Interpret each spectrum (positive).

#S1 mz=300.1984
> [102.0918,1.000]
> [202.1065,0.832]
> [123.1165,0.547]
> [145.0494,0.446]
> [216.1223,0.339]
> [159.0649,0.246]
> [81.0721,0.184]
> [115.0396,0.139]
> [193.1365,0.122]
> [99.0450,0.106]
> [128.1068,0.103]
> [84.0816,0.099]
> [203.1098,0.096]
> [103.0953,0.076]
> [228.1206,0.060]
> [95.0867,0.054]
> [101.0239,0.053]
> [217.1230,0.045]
Reads as magnesium adduct ion (MgC12H31NO4Na+). Confidence 0.56. Retention time: 178 s.

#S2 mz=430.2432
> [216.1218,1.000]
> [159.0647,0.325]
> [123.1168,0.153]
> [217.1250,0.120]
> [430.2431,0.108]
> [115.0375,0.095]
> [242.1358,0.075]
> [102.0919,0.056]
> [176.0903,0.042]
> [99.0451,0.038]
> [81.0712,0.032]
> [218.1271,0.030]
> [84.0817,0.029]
[M+H]+ of C21H35NO8, probably COC(=O)CCC(=O)OCCN1C(C)(C)CC(OC(=O)CCC(=O)OC)CC1(C)C. Likely class: Carboxylic acids and derivatives. Confidence 0.78. Retention time: 202 s.
Structure candidates for C21H35NO8 [M+H]+, most likely first: COC(=O)CCC(=O)OCCN1C(C)(C)CC(OC(=O)CCC(=O)OC)CC1(C)C (78%) | none of these (22%)
Peak assignments: 102.0919: C5H12NO+ | 123.1168: C9H15+ | 159.0647: C7H11O4+ | 216.1218: C10H18NO4+ | 430.2431: precursor

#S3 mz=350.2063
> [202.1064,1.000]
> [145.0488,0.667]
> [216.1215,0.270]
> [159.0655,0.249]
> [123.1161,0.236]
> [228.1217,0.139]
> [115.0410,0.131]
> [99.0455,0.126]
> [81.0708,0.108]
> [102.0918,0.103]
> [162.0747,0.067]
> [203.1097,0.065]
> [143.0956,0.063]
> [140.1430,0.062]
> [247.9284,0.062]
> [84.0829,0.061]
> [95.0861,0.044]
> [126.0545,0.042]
Likely formula C18H27N3O4 ([M+H]+, ion C18H28N3O4+). A better scan would help confirm this. Confidence 0.74. Retention time: 191 s.
Structure candidates for C18H27N3O4 [M+H]+, most likely first: Leu-Ala-Phe, CC(C)CC(N)C(=O)NC(C)C(=O)NC(Cc1ccccc1)C(=O)O (6%) | Phe-Ala-Ile, CCC(C)C(NC(=O)C(C)NC(=O)C(N)Cc1ccccc1)C(=O)O (6%) | Phe-Ile-Ala, CCC(C)C(NC(=O)C(N)Cc1ccccc1)C(=O)NC(C)C(=O)O (4%) | Ala-Phe-Leu, CC(C)CC(NC(=O)C(Cc1ccccc1)NC(=O)C(C)N)C(=O)O (4%) | Phe-Leu-Ala, CC(C)CC(NC(=O)C(N)Cc1ccccc1)C(=O)NC(C)C(=O)O (4%) | none of these (76%)
Peak assignments: 95.0861: C7H11+ | 102.0918: C5H12NO+ | 115.0410: C8H5N+• | 123.1161: C9H15+ | 126.0545: C6H8NO2+ | 140.1430: C9H18N+ | 145.0488: C6H9O4+ | 159.0655: C7H11O4+ | 202.1064: C9H16NO4+ | 228.1217: C11H18NO4+

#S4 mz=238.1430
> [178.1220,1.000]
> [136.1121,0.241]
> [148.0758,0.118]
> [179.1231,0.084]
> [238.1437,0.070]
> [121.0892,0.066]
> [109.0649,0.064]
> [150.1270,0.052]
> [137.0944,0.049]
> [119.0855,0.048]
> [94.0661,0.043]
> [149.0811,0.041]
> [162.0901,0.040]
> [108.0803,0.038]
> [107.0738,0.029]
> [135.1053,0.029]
Likely formula C13H19NO3 ([M+H]+, ion C13H20NO3+). Confidence 0.86. Retention time: 296 s.
Peak assignments: 109.0649: C7H9O+ | 119.0855: C9H11+ | 136.1121: C9H14N+ | 148.0758: C9H10NO+ loss of C4H10O2 | 150.1270: C10H16N+ loss of C3H4O3 | 178.1220: C11H16NO+ loss of C2H4O2 | 238.1437: precursor

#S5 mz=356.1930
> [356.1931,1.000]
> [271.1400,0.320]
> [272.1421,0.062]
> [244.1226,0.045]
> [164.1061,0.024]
Ion formula probably C18H27N3NaO3+. Another ion of the same compound would help confirm this. Confidence 0.78. Retention time: 178 s.
Peak assignments: 164.1061: C10H14NO+ | 271.1400: C14H20N2NaO2+ loss of C4H7NO | 356.1931: precursor

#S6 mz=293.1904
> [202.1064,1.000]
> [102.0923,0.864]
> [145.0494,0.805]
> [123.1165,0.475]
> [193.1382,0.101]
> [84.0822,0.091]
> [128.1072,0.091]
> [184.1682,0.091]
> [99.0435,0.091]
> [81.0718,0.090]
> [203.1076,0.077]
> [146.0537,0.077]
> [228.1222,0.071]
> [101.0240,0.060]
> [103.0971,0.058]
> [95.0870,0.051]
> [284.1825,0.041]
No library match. Formula: undetermined. By mass alone: 128.1072 C7H14NO+, 123.1165 C9H15+. Retention time: 157 s.

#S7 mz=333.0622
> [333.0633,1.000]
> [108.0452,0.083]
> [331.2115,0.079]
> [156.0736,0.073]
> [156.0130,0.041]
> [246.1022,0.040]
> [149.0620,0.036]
Ion formula probably C12H14N4NaO4S+. A better scan would help confirm this. Retention time: 231 s.

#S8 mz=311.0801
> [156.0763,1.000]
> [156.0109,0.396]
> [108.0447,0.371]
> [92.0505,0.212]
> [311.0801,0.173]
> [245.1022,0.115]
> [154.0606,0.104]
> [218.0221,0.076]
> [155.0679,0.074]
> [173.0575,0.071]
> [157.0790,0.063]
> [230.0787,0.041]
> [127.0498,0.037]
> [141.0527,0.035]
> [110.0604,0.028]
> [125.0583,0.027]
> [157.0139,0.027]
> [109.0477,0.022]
[M+H]+ of C12H14N4O4S, probably Sulfadimethoxine, COc1cc(NS(=O)(=O)c2ccc(N)cc2)nc(OC)n1. Confidence 0.79. Retention time: 230 s.
Structure candidates for C12H14N4O4S [M+H]+, most likely first: Sulfadimethoxine, COc1cc(NS(=O)(=O)c2ccc(N)cc2)nc(OC)n1 (79%) | sulphamoprine, COc1cc(OC)nc(NS(=O)(=O)c2ccc(N)cc2)n1 (9%) | Sulfadoxine, COc1ncnc(NS(=O)(=O)c2ccc(N)cc2)c1OC (5%) | none of these (7%)
Peak assignments: 108.0447: C6H6NO+ | 154.0606: C6H8N3O2+ | 156.0109: C6H6NO2S+ | 156.0763: C6H10N3O2+ | 218.0221: C6H8N3O4S+ loss of C6H7N | 245.1022: C12H13N4O2+ loss of H2O2S | 311.0801: precursor

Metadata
Organism: Mus musculus
MS platform: impact
Preparation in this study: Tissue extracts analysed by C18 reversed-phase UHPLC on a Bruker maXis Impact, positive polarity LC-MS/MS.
Sample: treatment: Candida colonization; material: cervix; method: C18 RP-UHPLC positive maXis Impact
Keywords: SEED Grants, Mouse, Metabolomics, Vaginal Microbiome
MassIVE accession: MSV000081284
